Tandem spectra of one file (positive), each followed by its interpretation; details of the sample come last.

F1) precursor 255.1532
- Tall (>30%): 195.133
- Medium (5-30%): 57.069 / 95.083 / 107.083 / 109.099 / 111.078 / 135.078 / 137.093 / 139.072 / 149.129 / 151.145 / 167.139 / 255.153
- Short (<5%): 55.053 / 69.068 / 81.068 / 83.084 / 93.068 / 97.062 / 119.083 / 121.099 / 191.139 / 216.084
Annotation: Mass differences fit C2H4O2 to 195.133. Low-mass fragments fit 57.069 C4H9+. Observed at 370 s.

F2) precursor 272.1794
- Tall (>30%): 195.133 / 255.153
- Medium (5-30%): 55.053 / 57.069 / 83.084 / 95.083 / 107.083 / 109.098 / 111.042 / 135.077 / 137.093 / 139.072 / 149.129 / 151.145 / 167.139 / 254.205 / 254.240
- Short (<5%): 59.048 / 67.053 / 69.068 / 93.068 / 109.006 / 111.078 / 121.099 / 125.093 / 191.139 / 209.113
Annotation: Mass differences fit NH3 to 255.153. Low-mass fragments fit 83.084 C6H11+, 57.069 C4H9+, 55.053 C4H7+. Observed at 370 s.

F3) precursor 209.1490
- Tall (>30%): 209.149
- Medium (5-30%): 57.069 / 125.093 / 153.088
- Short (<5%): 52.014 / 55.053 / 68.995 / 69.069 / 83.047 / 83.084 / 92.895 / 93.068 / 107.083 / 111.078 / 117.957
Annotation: Mass differences fit C4H8 to 153.088. Low-mass fragments fit 69.069 C5H9+, 57.069 C4H9+, 55.053 C4H7+. Ranked ion formulas (unconfirmed): C8H21N2O4+ (55% of fragment height). Observed at 370 s.

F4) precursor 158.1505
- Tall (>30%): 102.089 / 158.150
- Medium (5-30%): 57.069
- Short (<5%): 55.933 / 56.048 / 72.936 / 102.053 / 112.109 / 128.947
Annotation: Mass differences fit C4H8 to 102.089. Observed at 371 s.

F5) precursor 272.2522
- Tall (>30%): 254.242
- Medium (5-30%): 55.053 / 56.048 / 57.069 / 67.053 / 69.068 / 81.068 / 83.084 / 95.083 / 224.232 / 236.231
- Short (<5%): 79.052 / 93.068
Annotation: Mass differences fit H2O to 254.242. Low-mass fragments fit 69.068 C5H9+, 57.069 C4H9+, 56.048 C3H6N+, 55.053 C4H7+. Observed at 375 s.

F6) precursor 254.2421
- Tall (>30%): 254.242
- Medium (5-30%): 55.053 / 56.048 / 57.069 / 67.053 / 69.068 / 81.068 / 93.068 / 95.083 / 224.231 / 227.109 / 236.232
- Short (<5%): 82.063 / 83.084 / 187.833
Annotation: Mass differences fit H2O to 236.232, CH2O to 224.231. Observed at 376 s.

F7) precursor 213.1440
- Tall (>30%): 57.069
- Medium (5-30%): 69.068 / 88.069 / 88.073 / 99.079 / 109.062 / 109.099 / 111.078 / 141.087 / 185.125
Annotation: Low-mass fragments fit 57.069 C4H9+. Observed at 380 s.

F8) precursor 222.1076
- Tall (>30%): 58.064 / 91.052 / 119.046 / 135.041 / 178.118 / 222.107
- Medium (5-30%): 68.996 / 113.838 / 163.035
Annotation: Mass differences fit CO2 to 178.118, C3H9N to 163.035. Low-mass fragments fit 58.064 C3H8N+. Observed at 380 s.

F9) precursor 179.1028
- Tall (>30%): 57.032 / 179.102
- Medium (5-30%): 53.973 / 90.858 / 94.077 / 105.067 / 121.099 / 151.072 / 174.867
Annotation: Mass differences fit C2H4 to 151.072. Low-mass fragments fit 57.032 C3H5O+. Ranked ion formulas (unconfirmed): C6H15N2O4+ (58% of fragment height). Observed at 386 s.

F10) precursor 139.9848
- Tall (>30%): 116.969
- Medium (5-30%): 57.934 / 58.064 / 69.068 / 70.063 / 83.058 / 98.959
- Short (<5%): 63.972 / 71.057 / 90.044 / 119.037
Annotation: Reads as inorganic or metal-containing ion. Observed at 390 s.

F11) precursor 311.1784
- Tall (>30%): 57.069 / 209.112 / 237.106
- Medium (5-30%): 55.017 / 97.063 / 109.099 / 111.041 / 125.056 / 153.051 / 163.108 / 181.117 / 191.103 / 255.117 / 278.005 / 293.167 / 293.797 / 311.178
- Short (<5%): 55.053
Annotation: Mass differences fit H2O to 293.167, C4H8 to 255.117. Low-mass fragments fit 57.069 C4H9+, 55.017 C3H3O+. Ranked ion formulas (unconfirmed): C12H27N2O7+ (81% of fragment height). Observed at 392 s.

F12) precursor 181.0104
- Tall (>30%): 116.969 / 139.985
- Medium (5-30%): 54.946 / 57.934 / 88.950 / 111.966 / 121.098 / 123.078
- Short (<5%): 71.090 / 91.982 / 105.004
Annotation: Reads as inorganic or metal-containing ion. Observed at 401 s.

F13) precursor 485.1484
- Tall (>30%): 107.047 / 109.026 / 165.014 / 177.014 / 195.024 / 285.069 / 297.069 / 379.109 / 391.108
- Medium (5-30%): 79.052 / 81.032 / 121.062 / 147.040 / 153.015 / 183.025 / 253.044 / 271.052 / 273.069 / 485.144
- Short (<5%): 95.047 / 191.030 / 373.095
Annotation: Ranked ion formulas (unconfirmed): C23H25N4O6S+ (97% of fragment height). Observed at 403 s.

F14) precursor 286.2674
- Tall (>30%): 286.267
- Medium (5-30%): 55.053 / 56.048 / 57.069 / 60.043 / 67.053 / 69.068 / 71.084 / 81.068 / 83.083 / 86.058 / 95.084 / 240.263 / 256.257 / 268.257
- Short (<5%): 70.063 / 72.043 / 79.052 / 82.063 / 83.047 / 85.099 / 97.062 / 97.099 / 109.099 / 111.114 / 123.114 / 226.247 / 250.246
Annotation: Mass differences fit H2O to 268.257, CH2O to 256.257, CH2O2 to 240.263, C2H4O2 to 226.247. Low-mass fragments fit 72.043 C3H6NO+, 71.084 C5H11+, 69.068 C5H9+, 60.043 C2H6NO+, 57.069 C4H9+, 56.048 C3H6N+, 55.053 C4H7+. Observed at 403 s.

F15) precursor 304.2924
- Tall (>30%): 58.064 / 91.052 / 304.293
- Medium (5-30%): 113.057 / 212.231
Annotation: Tentative composition C18H39O3+. What was isolated is the M+1 isotope of that ion. Observed at 404 s.

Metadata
Sample origin: Mus musculus
Acquired on: Q Exactive
Dataset: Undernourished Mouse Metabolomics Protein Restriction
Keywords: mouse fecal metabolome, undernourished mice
